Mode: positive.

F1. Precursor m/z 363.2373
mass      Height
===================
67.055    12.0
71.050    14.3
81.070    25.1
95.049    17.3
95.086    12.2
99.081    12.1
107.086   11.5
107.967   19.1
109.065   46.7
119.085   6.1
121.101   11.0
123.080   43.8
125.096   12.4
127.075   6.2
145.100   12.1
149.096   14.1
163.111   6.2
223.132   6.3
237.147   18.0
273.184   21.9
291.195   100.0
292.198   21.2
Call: By mass alone: 119.085 C9H11+, 109.065 C7H9O+, 107.086 C8H11+, 99.081 C6H11O+, 95.086 C7H11+, 95.049 C6H7O+, 81.070 C6H9+, 71.050 C4H7O+, 67.055 C5H7+. No confident formula. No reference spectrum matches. Observed at 10.7 min.

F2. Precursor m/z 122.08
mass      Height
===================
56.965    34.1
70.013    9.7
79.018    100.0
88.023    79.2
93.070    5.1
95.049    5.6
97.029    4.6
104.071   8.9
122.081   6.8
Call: By mass alone: 104.071 C4H10NO2+. No confident formula. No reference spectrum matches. Observed at 10.8 min.

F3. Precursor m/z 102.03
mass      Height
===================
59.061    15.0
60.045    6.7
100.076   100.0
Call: No confident formula. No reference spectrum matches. Observed at 10.9 min.

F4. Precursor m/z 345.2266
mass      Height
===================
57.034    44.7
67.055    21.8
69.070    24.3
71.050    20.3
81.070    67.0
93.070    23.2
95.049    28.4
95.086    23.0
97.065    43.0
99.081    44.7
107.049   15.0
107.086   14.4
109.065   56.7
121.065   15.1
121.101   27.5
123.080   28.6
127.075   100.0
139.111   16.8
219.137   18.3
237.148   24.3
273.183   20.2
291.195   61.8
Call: By mass alone: 123.080 C8H11O+, 121.101 C9H13+, 121.065 C8H9O+, 109.065 C7H9O+, 107.086 C8H11+, 107.049 C7H7O+, 99.081 C6H11O+, 97.065 C6H9O+, 95.086 C7H11+, 95.049 C6H7O+, 93.070 C7H9+, 81.070 C6H9+, 71.050 C4H7O+, 69.070 C5H9+, 67.055 C5H7+, 57.034 C3H5O+. No confident formula. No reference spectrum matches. Observed at 10.6 min.

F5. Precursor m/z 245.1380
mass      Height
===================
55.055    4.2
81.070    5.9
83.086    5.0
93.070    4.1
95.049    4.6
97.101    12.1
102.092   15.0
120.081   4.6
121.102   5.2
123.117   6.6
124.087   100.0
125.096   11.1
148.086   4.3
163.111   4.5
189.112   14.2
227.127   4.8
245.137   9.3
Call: By mass alone: 124.087 C6H10N3+, 123.117 C9H15+, 121.102 C9H13+, 102.092 C5H12NO+, 97.101 C7H13+, 83.086 C6H11+, 81.070 C6H9+. No confident formula. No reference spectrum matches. Observed at 10.6 min.

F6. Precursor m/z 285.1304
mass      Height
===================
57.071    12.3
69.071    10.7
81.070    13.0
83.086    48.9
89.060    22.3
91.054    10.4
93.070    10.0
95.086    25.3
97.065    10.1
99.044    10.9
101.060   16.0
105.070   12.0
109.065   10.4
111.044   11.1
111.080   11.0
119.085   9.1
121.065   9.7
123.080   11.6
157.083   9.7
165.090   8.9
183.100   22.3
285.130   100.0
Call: By mass alone: 121.065 C8H9O+, 119.085 C9H11+, 111.080 C7H11O+, 109.065 C7H9O+, 105.070 C8H9+, 101.060 C5H9O2+, 99.044 C5H7O2+, 97.065 C6H9O+, 95.086 C7H11+, 93.070 C7H9+, 91.054 C7H7+, 89.060 C4H9O2+, 83.086 C6H11+, 81.070 C6H9+, 69.071 C5H9+, 57.071 C4H9+. Commonly read as 91.054 (benzyl or tropylium), 89.060 (polyethylene glycol unit), though other structures fit. No confident formula. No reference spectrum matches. Observed at 10.6 min.

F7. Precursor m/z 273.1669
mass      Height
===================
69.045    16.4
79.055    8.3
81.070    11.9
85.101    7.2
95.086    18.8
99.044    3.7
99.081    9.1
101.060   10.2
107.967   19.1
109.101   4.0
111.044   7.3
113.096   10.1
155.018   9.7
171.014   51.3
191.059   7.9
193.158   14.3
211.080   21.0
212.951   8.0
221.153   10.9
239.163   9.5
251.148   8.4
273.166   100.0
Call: By mass alone: 109.101 C8H13+, 95.086 C7H11+, 85.101 C6H13+, 81.070 C6H9+, 79.055 C6H7+, 69.045 C3H5N2+. No confident formula. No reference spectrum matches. Observed at 10.6 min.

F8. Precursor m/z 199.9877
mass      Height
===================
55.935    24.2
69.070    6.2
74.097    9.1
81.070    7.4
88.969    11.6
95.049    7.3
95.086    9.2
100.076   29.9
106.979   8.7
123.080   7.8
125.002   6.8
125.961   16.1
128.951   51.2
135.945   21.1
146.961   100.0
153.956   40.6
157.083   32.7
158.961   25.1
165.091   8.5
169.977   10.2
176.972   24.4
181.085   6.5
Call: Reads as iron adduct ion (FeC5H8N2O3+). Estimated probability 0.94. Observed at 10.7 min.

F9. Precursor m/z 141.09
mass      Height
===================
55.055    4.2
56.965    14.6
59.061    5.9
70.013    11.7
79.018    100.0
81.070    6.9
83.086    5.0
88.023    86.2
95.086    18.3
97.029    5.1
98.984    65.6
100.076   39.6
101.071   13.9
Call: By mass alone: 101.071 C4H9N2O+, 100.076 C5H10NO+, 97.029 C5H5O2+, 95.086 C7H11+, 81.070 C6H9+. No confident formula. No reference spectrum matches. Observed at 10.9 min.

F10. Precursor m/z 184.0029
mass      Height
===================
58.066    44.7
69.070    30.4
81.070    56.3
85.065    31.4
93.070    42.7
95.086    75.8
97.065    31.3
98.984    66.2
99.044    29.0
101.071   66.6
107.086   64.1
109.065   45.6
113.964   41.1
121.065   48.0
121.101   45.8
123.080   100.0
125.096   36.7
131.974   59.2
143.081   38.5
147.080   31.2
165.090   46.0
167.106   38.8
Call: No confident formula. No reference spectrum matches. Observed at 10.7 min.

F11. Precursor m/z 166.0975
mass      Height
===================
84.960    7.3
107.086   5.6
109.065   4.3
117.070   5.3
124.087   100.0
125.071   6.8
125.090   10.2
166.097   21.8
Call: By mass alone: 124.087 C6H10N3+, 107.086 C8H11+. No confident formula. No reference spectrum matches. Observed at 10.8 min.

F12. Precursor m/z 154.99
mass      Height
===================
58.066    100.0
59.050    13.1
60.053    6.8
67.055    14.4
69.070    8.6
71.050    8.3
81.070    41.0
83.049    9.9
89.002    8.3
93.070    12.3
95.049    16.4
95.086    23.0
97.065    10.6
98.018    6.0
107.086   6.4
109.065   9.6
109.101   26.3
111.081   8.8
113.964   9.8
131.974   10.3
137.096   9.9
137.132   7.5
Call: No confident formula. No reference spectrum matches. Observed at 10.6 min.

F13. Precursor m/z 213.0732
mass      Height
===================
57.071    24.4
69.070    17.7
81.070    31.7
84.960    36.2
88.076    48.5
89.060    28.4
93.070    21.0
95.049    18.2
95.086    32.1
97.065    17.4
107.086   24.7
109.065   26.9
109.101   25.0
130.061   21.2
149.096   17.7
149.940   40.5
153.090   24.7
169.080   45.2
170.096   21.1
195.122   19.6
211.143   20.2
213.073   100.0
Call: By mass alone: 97.065 C6H9O+, 89.060 C4H9O2+, 81.070 C6H9+, 69.070 C5H9+, 57.071 C4H9+. Commonly read as 89.060 (polyethylene glycol unit), though other structures fit. No confident formula. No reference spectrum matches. Observed at 10.5 min.

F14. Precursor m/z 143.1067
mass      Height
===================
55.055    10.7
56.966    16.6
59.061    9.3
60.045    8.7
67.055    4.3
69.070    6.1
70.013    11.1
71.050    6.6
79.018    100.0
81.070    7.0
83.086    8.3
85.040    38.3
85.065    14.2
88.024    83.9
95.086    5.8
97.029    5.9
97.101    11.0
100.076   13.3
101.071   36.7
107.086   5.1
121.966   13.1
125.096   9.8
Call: By mass alone: 101.071 C4H9N2O+, 100.076 C5H10NO+, 97.101 C7H13+, 95.086 C7H11+, 85.065 C5H9O+, 85.040 C3H5N2O+, 83.086 C6H11+, 81.070 C6H9+, 71.050 C4H7O+, 69.070 C5H9+, 55.055 C4H7+. No confident formula. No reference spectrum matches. Observed at 10.8 min.

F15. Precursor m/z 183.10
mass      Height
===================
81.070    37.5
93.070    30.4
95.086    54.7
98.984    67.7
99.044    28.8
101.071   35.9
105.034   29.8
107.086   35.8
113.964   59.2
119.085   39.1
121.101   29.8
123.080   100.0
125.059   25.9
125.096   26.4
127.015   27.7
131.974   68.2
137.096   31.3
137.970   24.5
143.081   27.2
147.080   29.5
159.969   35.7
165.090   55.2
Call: By mass alone: 125.096 C8H13O+, 121.101 C9H13+, 119.085 C9H11+, 107.086 C8H11+, 99.044 C5H7O2+, 95.086 C7H11+, 93.070 C7H9+, 81.070 C6H9+. No confident formula. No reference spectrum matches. Observed at 10.8 min.

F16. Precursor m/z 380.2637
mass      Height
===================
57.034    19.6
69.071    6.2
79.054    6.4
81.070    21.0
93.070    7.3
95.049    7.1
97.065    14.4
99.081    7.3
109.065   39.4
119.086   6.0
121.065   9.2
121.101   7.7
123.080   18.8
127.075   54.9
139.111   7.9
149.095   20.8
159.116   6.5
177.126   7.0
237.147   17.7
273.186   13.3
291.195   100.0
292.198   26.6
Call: By mass alone: 121.101 C9H13+, 119.086 C9H11+, 109.065 C7H9O+, 99.081 C6H11O+, 97.065 C6H9O+, 95.049 C6H7O+, 93.070 C7H9+, 81.070 C6H9+, 79.054 C6H7+, 69.071 C5H9+, 57.034 C3H5O+. No confident formula. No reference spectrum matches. Observed at 10.6 min.

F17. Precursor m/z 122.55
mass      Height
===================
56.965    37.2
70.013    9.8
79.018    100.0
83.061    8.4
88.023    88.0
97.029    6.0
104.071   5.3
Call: No confident formula. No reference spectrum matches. Observed at 10.6 min.

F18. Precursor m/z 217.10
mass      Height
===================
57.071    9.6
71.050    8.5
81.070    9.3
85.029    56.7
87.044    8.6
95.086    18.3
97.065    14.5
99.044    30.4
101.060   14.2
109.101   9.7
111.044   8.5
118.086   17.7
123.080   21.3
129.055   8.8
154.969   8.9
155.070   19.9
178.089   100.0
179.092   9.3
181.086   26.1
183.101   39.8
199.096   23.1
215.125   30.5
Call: By mass alone: 123.080 C8H11O+, 118.086 C5H12NO2+, 111.044 C6H7O2+, 109.101 C8H13+, 101.060 C5H9O2+, 99.044 C5H7O2+, 97.065 C6H9O+, 95.086 C7H11+, 87.044 C4H7O2+, 85.029 C4H5O2+, 81.070 C6H9+, 71.050 C4H7O+, 57.071 C4H9+. No confident formula. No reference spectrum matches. Observed at 10.6 min.

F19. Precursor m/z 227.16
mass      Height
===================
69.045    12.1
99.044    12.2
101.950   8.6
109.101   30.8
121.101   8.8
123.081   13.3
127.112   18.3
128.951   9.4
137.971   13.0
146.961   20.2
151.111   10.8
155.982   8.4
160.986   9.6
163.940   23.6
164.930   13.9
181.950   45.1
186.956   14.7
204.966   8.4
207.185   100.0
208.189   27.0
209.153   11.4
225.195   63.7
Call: By mass alone: 69.045 C3H5N2+. No confident formula. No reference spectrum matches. Observed at 10.9 min.

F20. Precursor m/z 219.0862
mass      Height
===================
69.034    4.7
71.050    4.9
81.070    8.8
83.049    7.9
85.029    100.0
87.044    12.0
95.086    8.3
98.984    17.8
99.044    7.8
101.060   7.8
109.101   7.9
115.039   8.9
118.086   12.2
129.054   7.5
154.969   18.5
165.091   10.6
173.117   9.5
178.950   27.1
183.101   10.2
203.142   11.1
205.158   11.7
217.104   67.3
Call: By mass alone: 115.039 C5H7O3+, 101.060 C5H9O2+, 99.044 C5H7O2+, 87.044 C4H7O2+, 85.029 C4H5O2+, 83.049 C5H7O+, 81.070 C6H9+. No confident formula. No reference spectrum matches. Observed at 10.6 min.

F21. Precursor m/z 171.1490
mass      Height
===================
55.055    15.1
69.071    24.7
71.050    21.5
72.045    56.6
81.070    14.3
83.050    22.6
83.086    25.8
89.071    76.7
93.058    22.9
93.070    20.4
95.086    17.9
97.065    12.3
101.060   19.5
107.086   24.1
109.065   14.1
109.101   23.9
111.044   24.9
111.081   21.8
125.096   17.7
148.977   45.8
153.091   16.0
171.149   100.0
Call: By mass alone: 111.081 C7H11O+, 109.101 C8H13+, 97.065 C6H9O+, 95.086 C7H11+, 89.071 C3H9N2O+, 83.086 C6H11+, 83.050 C5H7O+, 81.070 C6H9+, 72.045 C3H6NO+, 71.050 C4H7O+, 69.071 C5H9+, 55.055 C4H7+. No confident formula. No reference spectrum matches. Observed at 10.7 min.

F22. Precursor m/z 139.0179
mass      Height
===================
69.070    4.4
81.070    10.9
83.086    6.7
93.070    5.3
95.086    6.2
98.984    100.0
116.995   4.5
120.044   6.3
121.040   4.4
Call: No confident formula. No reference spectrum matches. Observed at 10.5 min.

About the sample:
Sample origin: Streptomyces griseoflavus
Acquired on: Q Exactive
Preparation in this study: LC-purified hormaomycin analysed on a Q Exactive mass spectrometer.
Run type: standard
Strain: W384
Method: Q Exactive
Material: hormaomycin (LC purified)
Data set: hormaomycin (Streptomyces griseoflavus W384)
